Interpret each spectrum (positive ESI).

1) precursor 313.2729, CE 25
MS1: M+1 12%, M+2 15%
m/z:81.0703; height:1649; label:C6H9+
m/z:83.0860; height:652; label:C6H11+
m/z:85.1017; height:833; label:C6H13+
m/z:95.0860; height:1493; label:C7H11+
m/z:109.1013; height:1242; label:C8H13+
m/z:110.9404; height:648
m/z:121.1012; height:773; label:C9H13+
m/z:123.1165; height:691; label:C9H15+
m/z:144.9064; height:738
m/z:271.2248; height:1389
m/z:301.2232; height:1843
m/z:313.2726; height:10000; label:C19H37O3+ (precursor)
Which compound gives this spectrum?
The ion is C19H37O3+. Likely class: Glycerolipids. RT 1324 s.

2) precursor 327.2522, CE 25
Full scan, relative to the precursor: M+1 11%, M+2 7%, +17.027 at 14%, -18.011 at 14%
m/z:81.0703; height:3291; label:C6H9+
m/z:83.0858; height:2935; label:C6H11+
m/z:85.0782; height:1616
m/z:89.0601; height:3879
m/z:95.0859; height:3184; label:C7H11+
m/z:97.1014; height:2334; label:C7H13+
m/z:98.9844; height:3452
m/z:109.1011; height:2622; label:C8H13+
m/z:133.0857; height:3289
m/z:137.0609; height:1604; label:C8H9O2+
m/z:141.1265; height:1624
m/z:217.1945; height:2551; label:C16H25+
m/z:270.2213; height:1619
m/z:301.2052; height:3203
m/z:301.2438; height:4114
m/z:327.2537; height:10000; label:C19H35O4+ (precursor)
What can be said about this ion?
Best ion formula, uncertain: C19H35O4+. RT 1324 s.

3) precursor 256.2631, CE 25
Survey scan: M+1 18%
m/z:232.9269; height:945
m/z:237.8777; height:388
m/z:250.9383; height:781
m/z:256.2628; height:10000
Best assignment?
Best ion formula, uncertain: C16H34NO+. RT 1325 s.

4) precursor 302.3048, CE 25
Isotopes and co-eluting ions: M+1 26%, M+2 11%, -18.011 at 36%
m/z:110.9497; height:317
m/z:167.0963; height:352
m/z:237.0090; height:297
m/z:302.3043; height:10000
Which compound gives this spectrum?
Best ion formula, uncertain: C18H40NO2+. RT 1326 s.

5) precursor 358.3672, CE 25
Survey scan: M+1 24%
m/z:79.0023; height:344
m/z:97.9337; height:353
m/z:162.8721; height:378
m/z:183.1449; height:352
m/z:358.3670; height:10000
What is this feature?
Best ion formula, uncertain: C22H48NO2+. RT 1326 s.

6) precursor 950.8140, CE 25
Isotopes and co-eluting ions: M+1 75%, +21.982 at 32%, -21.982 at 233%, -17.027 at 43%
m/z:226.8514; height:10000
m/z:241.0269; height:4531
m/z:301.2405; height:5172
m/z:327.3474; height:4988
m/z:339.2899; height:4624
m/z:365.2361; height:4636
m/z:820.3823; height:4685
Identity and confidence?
Best ion formula, uncertain: C61H108NO6+. RT 1327 s.

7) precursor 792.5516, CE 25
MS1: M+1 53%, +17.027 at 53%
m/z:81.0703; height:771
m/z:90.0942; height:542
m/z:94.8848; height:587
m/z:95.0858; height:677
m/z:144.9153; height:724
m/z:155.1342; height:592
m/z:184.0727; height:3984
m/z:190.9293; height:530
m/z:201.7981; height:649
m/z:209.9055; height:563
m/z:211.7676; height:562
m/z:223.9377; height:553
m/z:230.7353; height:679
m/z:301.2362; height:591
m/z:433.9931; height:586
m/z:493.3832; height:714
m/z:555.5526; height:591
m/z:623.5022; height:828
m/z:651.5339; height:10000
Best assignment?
The ion is C45H79NO8P+. RT 1327 s.

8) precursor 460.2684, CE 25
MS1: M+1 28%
m/z:80.0230; height:488
m/z:83.1131; height:536
m/z:84.1024; height:518
m/z:119.0856; height:10000; label:C9H11+
m/z:135.0807; height:2339; label:C9H11O+
m/z:281.1367; height:679
m/z:301.2117; height:1052
m/z:415.2100; height:1025
Annotation?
Best ion formula, uncertain: C26H38NO6+. This scan alone may not settle the call. RT 1328 s.

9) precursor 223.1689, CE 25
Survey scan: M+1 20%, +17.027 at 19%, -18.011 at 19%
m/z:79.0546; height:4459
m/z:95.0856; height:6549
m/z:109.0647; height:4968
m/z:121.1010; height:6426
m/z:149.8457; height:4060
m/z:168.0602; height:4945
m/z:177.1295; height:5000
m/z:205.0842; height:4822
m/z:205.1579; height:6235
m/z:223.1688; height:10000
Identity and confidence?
The ion is C14H23O2+. RT 1329 s.

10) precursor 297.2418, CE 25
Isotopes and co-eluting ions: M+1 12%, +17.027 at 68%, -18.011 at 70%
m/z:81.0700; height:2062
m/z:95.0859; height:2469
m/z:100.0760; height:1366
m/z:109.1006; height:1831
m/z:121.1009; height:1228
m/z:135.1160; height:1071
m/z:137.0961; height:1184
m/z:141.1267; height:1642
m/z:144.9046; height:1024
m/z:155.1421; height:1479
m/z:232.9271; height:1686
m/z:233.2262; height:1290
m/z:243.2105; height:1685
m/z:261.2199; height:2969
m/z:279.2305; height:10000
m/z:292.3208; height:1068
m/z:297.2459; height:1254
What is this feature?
The ion is C18H33O3+. This scan alone may not settle the call. RT 1330 s.

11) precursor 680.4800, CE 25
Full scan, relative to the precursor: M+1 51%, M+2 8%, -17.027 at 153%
m/z:184.0737; height:757; label:C5H15NO4P+
m/z:230.0374; height:821
m/z:264.9549; height:750
m/z:434.8621; height:676
m/z:439.2047; height:1183; label:C26H32O4P+
m/z:495.2645; height:9521
m/z:551.3275; height:10000; label:C34H48O4P+
m/z:607.3900; height:8657; label:C38H56O4P+ (loss of C4H11N)
m/z:663.4529; height:4912; label:C42H64O4P+ (loss of NH3)
What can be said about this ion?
[M+NH4]+ of C42H63O4P; probably Tris(2,4-di-tert-butylphenyl)phosphate, CC(C)(C)c1ccc(OP(=O)(Oc2ccc(C(C)(C)C)cc2C(C)(C)C)Oc2ccc(C(C)(C)C)cc2C(C)(C)C)c(C(C)(C)C)c1 or a near isomer. Likely class: Organic phosphoric acids and derivatives. RT 1330 s.
Chance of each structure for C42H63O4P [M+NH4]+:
- Tris(2,4-di-tert-butylphenyl)phosphate, CC(C)(C)c1ccc(OP(=O)(Oc2ccc(C(C)(C)C)cc2C(C)(C)C)Oc2ccc(C(C)(C)C)cc2C(C)(C)C)c(C(C)(C)C)c1: 36%
- tris(3,5-ditert-butylphenyl) phosphate, CC(C)(C)c1cc(OP(=O)(Oc2cc(C(C)(C)C)cc(C(C)(C)C)c2)Oc2cc(C(C)(C)C)cc(C(C)(C)C)c2)cc(C(C)(C)C)c1: 4%
- none of these: 60%

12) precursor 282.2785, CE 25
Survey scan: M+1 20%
m/z:81.0696; height:574; label:C6H9+
m/z:83.0858; height:1079; label:C6H11+
m/z:95.0854; height:845; label:C7H11+
m/z:97.0653; height:637; label:C6H9O+
m/z:97.1012; height:1781; label:C7H13+
m/z:100.0758; height:894; label:C5H10NO+
m/z:109.1010; height:694; label:C8H13+
m/z:111.1169; height:946; label:C8H15+
m/z:114.0914; height:1153; label:C6H12NO+
m/z:121.1011; height:669; label:C9H13+
m/z:123.1159; height:817
m/z:128.1071; height:610; label:C7H14NO+
m/z:135.1160; height:1211
m/z:149.1323; height:687; label:C11H17+
m/z:247.2417; height:2267; label:C18H31+ (loss of H2O + NH3)
m/z:265.2517; height:2034
m/z:282.2784; height:10000; label:C18H36NO+ (precursor)
Identity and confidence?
A weak lead: FA 18:1 amide, C18H35NO, [M+H]+. RT 1331 s.

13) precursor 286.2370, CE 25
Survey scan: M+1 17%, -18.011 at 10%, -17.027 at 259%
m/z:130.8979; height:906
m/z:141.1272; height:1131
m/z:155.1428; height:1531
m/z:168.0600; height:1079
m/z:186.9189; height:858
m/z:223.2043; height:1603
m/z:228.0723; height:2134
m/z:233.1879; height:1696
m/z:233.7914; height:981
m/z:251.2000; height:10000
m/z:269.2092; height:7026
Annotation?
The ion is C16H32NO3+. This scan alone may not settle the call. RT 1331 s.

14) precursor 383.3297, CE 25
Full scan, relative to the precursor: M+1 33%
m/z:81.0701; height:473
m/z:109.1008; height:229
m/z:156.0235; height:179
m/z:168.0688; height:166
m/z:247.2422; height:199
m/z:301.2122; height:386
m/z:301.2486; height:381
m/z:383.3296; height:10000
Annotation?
Best ion formula, uncertain: C27H43O+. RT 1332 s.

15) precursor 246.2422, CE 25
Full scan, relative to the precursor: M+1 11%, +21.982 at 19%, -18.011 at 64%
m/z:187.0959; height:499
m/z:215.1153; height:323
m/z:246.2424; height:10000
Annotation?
The ion is C14H32NO2+. This scan alone may not settle the call. RT 1333 s.

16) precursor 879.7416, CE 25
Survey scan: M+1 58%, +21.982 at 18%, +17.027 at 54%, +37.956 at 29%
m/z:81.0705; height:302; label:C6H9+
m/z:83.0862; height:170; label:C6H11+
m/z:90.8937; height:167
m/z:95.0856; height:352; label:C7H11+
m/z:111.9036; height:172
m/z:114.0900; height:176
m/z:123.9763; height:194
m/z:184.0745; height:186
m/z:301.2373; height:395; label:C17H33O4+
m/z:337.7539; height:175
m/z:575.5029; height:381
m/z:577.5175; height:714
m/z:578.5213; height:1075
m/z:579.5354; height:550
m/z:580.5385; height:660
m/z:597.4896; height:580; label:C39H65O4+
m/z:599.5001; height:394; label:C37H68NaO4+
m/z:601.5176; height:246
m/z:605.5511; height:265
m/z:606.5542; height:643
m/z:623.5013; height:540; label:C39H68NaO4+
m/z:879.7393; height:10000; label:C55H100NaO6+ (precursor)
Best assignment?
The ion is C55H100NaO6+. Likely class: Glycerolipids. This scan alone may not settle the call. RT 1334 s.

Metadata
Organism or sample type: Mus musculus
Instrument: Thermo Q Exactive Plus Orbitrap
Study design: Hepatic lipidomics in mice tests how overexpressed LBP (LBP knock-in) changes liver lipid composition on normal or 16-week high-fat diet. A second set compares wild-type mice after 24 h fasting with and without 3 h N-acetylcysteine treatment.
Treatment: 24 h fasting then N-acetylcysteine
Method: positive mode, reversed phase C18
Material: liver
Genotype: wild type
Time: 3 h NAC
Dataset: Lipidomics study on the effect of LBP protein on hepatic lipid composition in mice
